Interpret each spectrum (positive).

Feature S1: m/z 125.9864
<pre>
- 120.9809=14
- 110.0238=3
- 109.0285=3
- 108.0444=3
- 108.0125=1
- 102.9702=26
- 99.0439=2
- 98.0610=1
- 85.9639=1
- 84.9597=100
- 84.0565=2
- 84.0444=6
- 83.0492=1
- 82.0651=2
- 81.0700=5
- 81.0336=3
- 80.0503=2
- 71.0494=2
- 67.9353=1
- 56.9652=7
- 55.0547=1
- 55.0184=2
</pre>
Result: Reads as calcium adduct ion (CaC3H4NO2+). Retention time: 1.4 min.

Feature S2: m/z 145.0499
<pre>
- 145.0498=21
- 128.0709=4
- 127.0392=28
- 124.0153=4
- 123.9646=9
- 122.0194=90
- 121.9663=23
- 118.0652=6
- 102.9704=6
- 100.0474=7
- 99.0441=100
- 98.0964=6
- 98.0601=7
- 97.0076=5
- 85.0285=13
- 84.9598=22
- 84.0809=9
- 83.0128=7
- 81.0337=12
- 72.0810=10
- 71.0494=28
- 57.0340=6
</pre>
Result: Best ion formula, uncertain: C6H9O4+. Retention time: 1.5 min.
Peaks: m/z 145.0498 precursor; m/z 127.0392 C6H7O3+; m/z 99.0441 C5H7O2+; m/z 85.0285 C4H5O2+; m/z 83.0128 C4H3O2+; m/z 81.0337 C5H5O+; m/z 71.0494 C4H7O+; m/z 57.0340 C3H5O+

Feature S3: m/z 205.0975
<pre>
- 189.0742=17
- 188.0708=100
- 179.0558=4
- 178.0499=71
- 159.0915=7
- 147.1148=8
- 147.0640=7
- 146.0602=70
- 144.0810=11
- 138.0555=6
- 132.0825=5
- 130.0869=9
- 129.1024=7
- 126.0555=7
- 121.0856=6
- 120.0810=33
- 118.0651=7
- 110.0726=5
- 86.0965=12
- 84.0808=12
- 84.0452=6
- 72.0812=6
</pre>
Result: [M+H]+ of C11H12N2O2, probably Tryptophan, NC(Cc1c[nH]c2ccccc12)C(=O)O. Retention time: 1.5 min.
Structure candidates for C11H12N2O2 [M+H]+, most likely first: Tryptophan, NC(Cc1c[nH]c2ccccc12)C(=O)O (86%); something else (14%)
Peaks: m/z 188.0708 C11H10NO2+; m/z 159.0915 C10H11N2+ tryptophan immonium; m/z 146.0602 C9H8NO+; m/z 144.0810 C10H10N+; m/z 138.0555 C7H8NO2+; m/z 126.0555 C6H8NO2+; m/z 120.0810 C8H10N+; m/z 118.0651 C8H8N+ (piece *c1c[nH]c2ccccc12); m/z 84.0808 C5H10N+; m/z 84.0452 C4H6NO+

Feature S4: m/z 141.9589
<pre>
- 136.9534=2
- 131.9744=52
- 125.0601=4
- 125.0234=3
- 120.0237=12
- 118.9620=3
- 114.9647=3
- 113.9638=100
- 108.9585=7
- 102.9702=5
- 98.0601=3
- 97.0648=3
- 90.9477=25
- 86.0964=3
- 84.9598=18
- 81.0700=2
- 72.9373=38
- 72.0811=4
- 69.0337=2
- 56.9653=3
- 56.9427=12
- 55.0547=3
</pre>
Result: Reads as inorganic or metal-containing ion. Retention time: 1.5 min.

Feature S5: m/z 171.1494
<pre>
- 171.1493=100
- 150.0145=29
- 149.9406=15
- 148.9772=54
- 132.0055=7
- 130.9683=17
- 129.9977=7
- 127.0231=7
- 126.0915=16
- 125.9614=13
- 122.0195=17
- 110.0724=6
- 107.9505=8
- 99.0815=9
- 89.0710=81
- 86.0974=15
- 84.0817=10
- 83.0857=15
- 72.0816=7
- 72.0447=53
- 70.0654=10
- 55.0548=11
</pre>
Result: [M+H]+ of C9H18N2O; a weak lead is 3-Cyclohexyl-1,1-dimethylurea, CN(C)C(=O)NC1CCCCC1 or something close to it. Retention time: 1.5 min.
Structure candidates for C9H18N2O [M+H]+, most likely first: 3-Cyclohexyl-1,1-dimethylurea, CN(C)C(=O)NC1CCCCC1 (42%); something else (58%)
Peaks: m/z 171.1493 precursor; m/z 126.0915 C7H12NO+; m/z 99.0815 C6H11O+; m/z 89.0710 C3H9N2O+; m/z 86.0974 C5H12N+; m/z 84.0817 C5H10N+; m/z 83.0857 C6H11+; m/z 72.0816 C4H10N+; m/z 72.0447 C3H6NO+; m/z 70.0654 C4H8N+; m/z 55.0548 C4H7+

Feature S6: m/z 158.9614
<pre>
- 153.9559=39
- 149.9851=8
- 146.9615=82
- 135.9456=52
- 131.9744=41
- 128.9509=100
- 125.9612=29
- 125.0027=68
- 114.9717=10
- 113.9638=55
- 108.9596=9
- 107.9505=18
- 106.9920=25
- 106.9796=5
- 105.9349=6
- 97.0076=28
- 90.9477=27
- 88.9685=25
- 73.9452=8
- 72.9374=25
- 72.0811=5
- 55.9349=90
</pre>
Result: Reads as inorganic or metal-containing ion. Retention time: 1.5 min.

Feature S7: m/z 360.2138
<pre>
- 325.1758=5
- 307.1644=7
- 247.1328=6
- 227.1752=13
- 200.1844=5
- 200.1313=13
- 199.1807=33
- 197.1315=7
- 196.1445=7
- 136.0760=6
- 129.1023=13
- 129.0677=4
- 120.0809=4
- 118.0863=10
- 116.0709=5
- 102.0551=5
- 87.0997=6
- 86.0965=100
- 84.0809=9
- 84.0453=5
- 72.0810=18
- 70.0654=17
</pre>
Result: [M+H]+ of C16H29N3O6; a weak lead is Leu-Leu-Asp, CC(C)CC(N)C(=O)NC(CC(C)C)C(=O)NC(CC(=O)O)C(=O)O or something close to it. Retention time: 1.6 min.
Structure candidates for C16H29N3O6 [M+H]+, most likely first: Leu-Leu-Asp, CC(C)CC(N)C(=O)NC(CC(C)C)C(=O)NC(CC(=O)O)C(=O)O (30%); Leu-Ile-Asp, CCC(C)C(NC(=O)C(N)CC(C)C)C(=O)NC(CC(=O)O)C(=O)O (7%); Ile-Leu-Asp, CCC(C)C(N)C(=O)NC(CC(C)C)C(=O)NC(CC(=O)O)C(=O)O (5%); Ile-Ile-Asp, CCC(C)C(N)C(=O)NC(C(=O)NC(CC(=O)O)C(=O)O)C(C)CC (5%); something else (53%)
Peaks: m/z 325.1758 C16H25N2O5+; m/z 307.1644 C16H23N2O4+; m/z 247.1328 C15H19O3+; m/z 227.1752 C12H23N2O2+; m/z 200.1313 C13H16N2+•; m/z 199.1807 C11H23N2O+; m/z 197.1315 C15H17+; m/z 196.1445 C10H18N3O+; m/z 136.0760 C8H10NO+; m/z 129.1023 C6H13N2O+; m/z 118.0863 C5H12NO2+; m/z 116.0709 C5H10NO2+; m/z 102.0551 C4H8NO2+; m/z 86.0965 C5H12N+; m/z 84.0809 C5H10N+; m/z 84.0453 C4H6NO+; m/z 72.0810 C4H10N+; m/z 70.0654 C4H8N+

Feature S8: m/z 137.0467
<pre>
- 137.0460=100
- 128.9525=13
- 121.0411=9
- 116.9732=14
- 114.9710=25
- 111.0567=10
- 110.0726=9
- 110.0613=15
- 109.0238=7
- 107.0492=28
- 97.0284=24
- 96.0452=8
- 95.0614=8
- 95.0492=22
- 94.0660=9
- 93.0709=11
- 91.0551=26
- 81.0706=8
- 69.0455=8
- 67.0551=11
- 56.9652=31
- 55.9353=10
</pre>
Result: Best ion formula, uncertain: C5H5N4O+. A better scan would help confirm this. Retention time: 1.6 min.

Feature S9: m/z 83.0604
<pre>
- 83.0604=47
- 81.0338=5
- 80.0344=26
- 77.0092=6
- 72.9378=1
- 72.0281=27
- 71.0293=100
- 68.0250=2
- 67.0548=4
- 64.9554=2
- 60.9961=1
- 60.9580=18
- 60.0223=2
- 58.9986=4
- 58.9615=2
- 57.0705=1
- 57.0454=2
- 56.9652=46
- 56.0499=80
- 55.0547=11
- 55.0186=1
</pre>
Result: Best ion formula, uncertain: C4H7N2+. The call may need more than this one scan. Much of the strong signal is not assigned to this ion. Retention time: 1.6 min.

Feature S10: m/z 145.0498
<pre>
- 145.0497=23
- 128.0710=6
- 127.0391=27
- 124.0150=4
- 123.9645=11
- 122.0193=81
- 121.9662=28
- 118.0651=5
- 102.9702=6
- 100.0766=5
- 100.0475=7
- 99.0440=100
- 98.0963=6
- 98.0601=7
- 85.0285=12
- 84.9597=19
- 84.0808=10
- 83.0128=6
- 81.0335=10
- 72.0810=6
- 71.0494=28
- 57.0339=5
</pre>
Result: Best ion formula, uncertain: C6H9O4+. Retention time: 1.6 min.
Peaks: m/z 145.0497 precursor; m/z 127.0391 C6H7O3+; m/z 99.0440 C5H7O2+; m/z 85.0285 C4H5O2+; m/z 83.0128 C4H3O2+; m/z 81.0335 C5H5O+; m/z 71.0494 C4H7O+; m/z 57.0339 C3H5O+

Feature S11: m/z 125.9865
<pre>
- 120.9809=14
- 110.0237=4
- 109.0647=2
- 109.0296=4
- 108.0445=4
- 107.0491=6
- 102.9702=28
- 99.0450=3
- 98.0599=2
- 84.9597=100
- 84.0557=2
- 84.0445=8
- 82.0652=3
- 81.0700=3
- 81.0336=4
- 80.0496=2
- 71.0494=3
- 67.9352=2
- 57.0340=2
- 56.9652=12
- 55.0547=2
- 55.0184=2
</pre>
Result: Reads as calcium adduct ion (CaC3H4NO2+). Retention time: 1.6 min.

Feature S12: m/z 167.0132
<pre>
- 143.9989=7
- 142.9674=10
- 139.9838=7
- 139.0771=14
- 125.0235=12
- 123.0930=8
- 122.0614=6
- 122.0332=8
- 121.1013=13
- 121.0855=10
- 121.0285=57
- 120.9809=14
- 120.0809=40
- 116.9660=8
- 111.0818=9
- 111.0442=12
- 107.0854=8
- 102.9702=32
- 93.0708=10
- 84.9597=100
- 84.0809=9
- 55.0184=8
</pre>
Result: Reads as calcium adduct ion (CaC5H7N2O2+). A better scan would help confirm this. Retention time: 1.7 min.

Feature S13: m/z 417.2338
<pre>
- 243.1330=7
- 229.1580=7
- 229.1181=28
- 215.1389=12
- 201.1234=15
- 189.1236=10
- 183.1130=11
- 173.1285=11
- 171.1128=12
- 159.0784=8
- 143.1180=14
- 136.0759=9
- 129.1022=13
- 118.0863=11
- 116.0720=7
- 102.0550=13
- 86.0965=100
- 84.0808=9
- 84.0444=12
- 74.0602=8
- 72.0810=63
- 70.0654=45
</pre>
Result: C18H33N4O7+; most likely C18H32N4O7 as [M+H]+. No structure assigned. A better scan would help confirm this. Retention time: 1.7 min.
Peaks: m/z 243.1330 C11H19N2O4+; m/z 229.1580 C16H21O+; m/z 229.1181 C10H17N2O4+; m/z 215.1389 C10H19N2O3+; m/z 201.1234 C9H17N2O3+; m/z 189.1236 C8H17N2O3+; m/z 183.1130 C9H15N2O2+; m/z 173.1285 C8H17N2O2+; m/z 171.1128 C8H15N2O2+; m/z 143.1180 C7H15N2O+; m/z 136.0759 C8H10NO+; m/z 129.1022 C6H13N2O+; m/z 118.0863 C5H12NO2+; m/z 102.0550 C4H8NO2+; m/z 86.0965 C5H12N+; m/z 84.0808 C5H10N+; m/z 84.0444 C4H6NO+; m/z 74.0602 C3H8NO+; m/z 72.0810 C4H10N+; m/z 70.0654 C4H8N+

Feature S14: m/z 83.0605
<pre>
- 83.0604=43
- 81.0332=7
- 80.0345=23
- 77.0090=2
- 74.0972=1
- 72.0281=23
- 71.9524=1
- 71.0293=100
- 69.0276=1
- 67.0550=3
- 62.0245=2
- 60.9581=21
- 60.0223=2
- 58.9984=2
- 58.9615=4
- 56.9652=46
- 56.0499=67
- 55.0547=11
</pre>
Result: Best ion formula, uncertain: C4H7N2+. The call may need more than this one scan. Much of the strong signal is not assigned to this ion. Retention time: 1.8 min.

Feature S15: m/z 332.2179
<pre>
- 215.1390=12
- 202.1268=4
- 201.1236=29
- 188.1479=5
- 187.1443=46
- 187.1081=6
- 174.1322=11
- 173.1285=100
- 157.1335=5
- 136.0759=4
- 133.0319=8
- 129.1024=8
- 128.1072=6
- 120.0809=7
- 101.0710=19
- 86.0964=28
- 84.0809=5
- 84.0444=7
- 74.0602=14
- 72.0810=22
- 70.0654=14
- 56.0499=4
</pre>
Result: C15H30N3O5+; most likely C15H29N3O5 as [M+H]+. No structure assigned. Retention time: 1.8 min.
Structure candidates for C15H29N3O5 [M+H]+, most likely first: Thr-Val-Leu, CC(C)CC(NC(=O)C(NC(=O)C(N)C(C)O)C(C)C)C(=O)O (20%); Thr-Val-Ile, CCC(C)C(NC(=O)C(NC(=O)C(N)C(C)O)C(C)C)C(=O)O (14%); something else (66%)
Peaks: m/z 215.1390 C10H19N2O3+; m/z 201.1236 C9H17N2O3+; m/z 187.1443 C9H19N2O2+; m/z 187.1081 C8H15N2O3+; m/z 173.1285 C8H17N2O2+; m/z 157.1335 C8H17N2O+; m/z 136.0759 C8H10NO+; m/z 129.1024 C6H13N2O+; m/z 128.1072 C7H14NO+; m/z 120.0809 C8H10N+; m/z 101.0710 C4H9N2O+; m/z 86.0964 C5H12N+; m/z 84.0809 C5H10N+; m/z 84.0444 C4H6NO+; m/z 74.0602 C3H8NO+; m/z 72.0810 C4H10N+; m/z 70.0654 C4H8N+; m/z 56.0499 C3H6N+

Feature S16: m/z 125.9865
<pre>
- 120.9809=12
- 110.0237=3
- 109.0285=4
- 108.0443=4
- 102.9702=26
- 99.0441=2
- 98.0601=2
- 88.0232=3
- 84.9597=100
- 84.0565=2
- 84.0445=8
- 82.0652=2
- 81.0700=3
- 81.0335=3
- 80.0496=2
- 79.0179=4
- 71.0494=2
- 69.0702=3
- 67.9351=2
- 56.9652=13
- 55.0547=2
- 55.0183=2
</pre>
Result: Reads as calcium adduct ion (CaC3H4NO2+). Retention time: 1.8 min.

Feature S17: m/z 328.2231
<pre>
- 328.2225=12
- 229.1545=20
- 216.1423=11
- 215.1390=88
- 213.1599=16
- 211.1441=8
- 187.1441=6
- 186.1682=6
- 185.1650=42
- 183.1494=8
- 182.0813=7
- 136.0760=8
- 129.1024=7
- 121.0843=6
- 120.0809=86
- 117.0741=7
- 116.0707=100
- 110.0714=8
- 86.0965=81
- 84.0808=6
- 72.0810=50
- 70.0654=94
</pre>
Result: C16H30N3O4+; most likely C16H29N3O4 as [M+H]+. No structure assigned. Retention time: 1.8 min.
Structure candidates for C16H29N3O4 [M+H]+, most likely first: Ile-Val-Pro, CCC(C)C(N)C(=O)NC(C(=O)N1CCCC1C(=O)O)C(C)C (9%); Ile-Pro-Val, CCC(C)C(N)C(=O)N1CCCC1C(=O)NC(C(=O)O)C(C)C (7%); Val-Ile-Pro, CCC(C)C(NC(=O)C(N)C(C)C)C(=O)N1CCCC1C(=O)O (3%); something else (81%)
Peaks: m/z 328.2225 precursor; m/z 229.1545 C11H21N2O3+; m/z 215.1390 C10H19N2O3+; m/z 213.1599 C11H21N2O2+; m/z 211.1441 C11H19N2O2+; m/z 187.1441 C9H19N2O2+; m/z 185.1650 C10H21N2O+; m/z 183.1494 C10H19N2O+; m/z 182.0813 C9H12NO3+; m/z 136.0760 C8H10NO+; m/z 129.1024 C6H13N2O+; m/z 120.0809 C8H10N+; m/z 116.0707 C5H10NO2+; m/z 110.0714 C5H8N3+; m/z 86.0965 C5H12N+; m/z 84.0808 C5H10N+; m/z 72.0810 C4H10N+; m/z 70.0654 C4H8N+

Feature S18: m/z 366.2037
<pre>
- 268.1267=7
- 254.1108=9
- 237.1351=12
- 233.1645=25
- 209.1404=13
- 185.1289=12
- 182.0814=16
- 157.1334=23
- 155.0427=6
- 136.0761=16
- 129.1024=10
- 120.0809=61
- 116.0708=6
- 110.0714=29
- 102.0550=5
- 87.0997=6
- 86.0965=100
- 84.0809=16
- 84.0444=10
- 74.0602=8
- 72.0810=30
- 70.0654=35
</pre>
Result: [M+H]+ of C18H27N3O5; a weak lead is Leu-Ala-Tyr, CC(C)CC(N)C(=O)NC(C)C(=O)NC(Cc1ccc(O)cc1)C(=O)O or something close to it. A better scan would help confirm this. Retention time: 1.8 min.
Peaks: m/z 237.1351 C13H19NO3+•; m/z 233.1645 C14H21N2O+; m/z 209.1404 C12H19NO2+•; m/z 185.1289 C9H17N2O2+; m/z 182.0814 C9H12NO3+; m/z 157.1334 C8H17N2O+; m/z 136.0761 C8H10NO+; m/z 129.1024 C6H13N2O+; m/z 120.0809 C8H10N+; m/z 116.0708 C5H10NO2+; m/z 110.0714 C5H8N3+; m/z 102.0550 C4H8NO2+; m/z 86.0965 C5H12N+; m/z 84.0809 C5H10N+; m/z 84.0444 C4H6NO+; m/z 74.0602 C3H8NO+; m/z 72.0810 C4H10N+; m/z 70.0654 C4H8N+

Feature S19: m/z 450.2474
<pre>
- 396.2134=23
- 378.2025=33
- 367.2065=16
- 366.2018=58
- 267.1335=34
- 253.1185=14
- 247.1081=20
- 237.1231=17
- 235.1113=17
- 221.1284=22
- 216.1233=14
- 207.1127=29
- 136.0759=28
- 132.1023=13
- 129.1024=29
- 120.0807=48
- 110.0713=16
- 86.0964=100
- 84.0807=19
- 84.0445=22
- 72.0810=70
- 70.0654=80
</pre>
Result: Fragments with one fitting formula: 120.0807 C8H10N+, 86.0964 C5H12N+, 84.0807 C5H10N+, 84.0445 C4H6NO+, 72.0810 C4H10N+, 70.0654 C4H8N+. No formula scored well. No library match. Retention time: 1.9 min.

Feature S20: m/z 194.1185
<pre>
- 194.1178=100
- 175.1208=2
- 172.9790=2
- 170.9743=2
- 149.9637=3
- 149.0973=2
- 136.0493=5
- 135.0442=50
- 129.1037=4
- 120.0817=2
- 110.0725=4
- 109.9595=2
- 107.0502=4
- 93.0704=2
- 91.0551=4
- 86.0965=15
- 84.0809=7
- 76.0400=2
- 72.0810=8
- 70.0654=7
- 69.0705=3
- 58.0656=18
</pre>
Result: C11H16NO2+; most likely C11H15NO2 as [M+H]+. No structure assigned. Retention time: 1.9 min.
Peaks: m/z 194.1178 precursor; m/z 135.0442 C8H7O2+; m/z 107.0502 C7H7O+; m/z 91.0551 C7H7+; m/z 86.0965 C5H12N+; m/z 84.0809 C5H10N+; m/z 72.0810 C4H10N+; m/z 70.0654 C4H8N+; m/z 69.0705 C5H9+; m/z 58.0656 C3H8N+

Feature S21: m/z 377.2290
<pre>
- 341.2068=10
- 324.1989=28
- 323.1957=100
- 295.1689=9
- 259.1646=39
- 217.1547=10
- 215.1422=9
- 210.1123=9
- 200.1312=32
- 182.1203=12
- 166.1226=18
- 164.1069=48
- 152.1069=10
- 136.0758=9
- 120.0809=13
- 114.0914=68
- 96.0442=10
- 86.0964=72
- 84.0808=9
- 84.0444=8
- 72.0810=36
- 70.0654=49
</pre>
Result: C17H33N2O7+; most likely C17H32N2O7 as [M+H]+. No structure assigned. A better scan would help confirm this. Retention time: 1.9 min.
Peaks: m/z 341.2068 C17H29N2O5+; m/z 323.1957 C17H27N2O4+; m/z 259.1646 C12H23N2O4+; m/z 217.1547 C10H21N2O3+; m/z 215.1422 C15H19O+; m/z 200.1312 C13H16N2+•; m/z 166.1226 C10H16NO+; m/z 164.1069 C10H14NO+; m/z 152.1069 C9H14NO+; m/z 136.0758 C8H10NO+; m/z 120.0809 C8H10N+; m/z 114.0914 C6H12NO+; m/z 96.0442 C5H6NO+; m/z 86.0964 C5H12N+; m/z 84.0808 C5H10N+; m/z 84.0444 C4H6NO+; m/z 72.0810 C4H10N+; m/z 70.0654 C4H8N+

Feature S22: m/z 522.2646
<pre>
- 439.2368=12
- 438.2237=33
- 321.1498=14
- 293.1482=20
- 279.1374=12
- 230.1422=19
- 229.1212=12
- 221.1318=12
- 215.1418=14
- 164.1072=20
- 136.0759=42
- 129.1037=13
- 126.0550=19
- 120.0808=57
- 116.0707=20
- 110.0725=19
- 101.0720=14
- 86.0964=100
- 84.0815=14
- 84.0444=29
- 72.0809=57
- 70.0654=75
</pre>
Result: Fragments with one fitting formula: 120.0808 C8H10N+, 116.0707 C5H10NO2+, 101.0720 C4H9N2O+, 86.0964 C5H12N+, 84.0815 C5H10N+, 84.0444 C4H6NO+, 72.0809 C4H10N+, 70.0654 C4H8N+. No formula scored well. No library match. Retention time: 1.9 min.

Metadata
Source: Mus musculus
Acquired on: Q-Exactive
Preparation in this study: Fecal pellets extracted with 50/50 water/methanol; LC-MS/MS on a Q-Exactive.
Sample metadata: material: feces; cage: 3; setting: On counter; latitude and longitude as deposited: 32.84 N, 117.26 W; dose: 8 weeks; medium: high-fat diet; genotype: LDLR knockout; treatment: room air control; time: collection 9; extract: 50/50 water/methanol
Study: Mouse Fecal Metabolites
MassIVE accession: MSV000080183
